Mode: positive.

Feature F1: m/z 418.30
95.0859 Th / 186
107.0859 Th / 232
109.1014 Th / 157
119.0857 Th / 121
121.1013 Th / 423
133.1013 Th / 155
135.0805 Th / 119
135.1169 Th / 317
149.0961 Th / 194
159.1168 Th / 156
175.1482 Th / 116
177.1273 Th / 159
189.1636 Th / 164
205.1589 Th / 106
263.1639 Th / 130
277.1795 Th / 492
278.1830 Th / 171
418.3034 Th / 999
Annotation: By mass alone: 159.1168 C12H15+, 119.0857 C9H11+, 109.1014 C8H13+, 107.0859 C8H11+, 95.0859 C7H11+. Elutes at 4.4 min.

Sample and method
Source: Euphorbiaceae
Mass spectrometer: Q-Exactive Plus
Preparation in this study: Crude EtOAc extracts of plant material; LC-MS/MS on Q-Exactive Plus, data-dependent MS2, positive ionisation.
Method: Q-Exactive Plus, ddMS2, positive mode
Extract: ethyl acetate
Setting: New Caledonia
Material: plant crude extract
Project: New Caledonian Euphorbiaceae part2
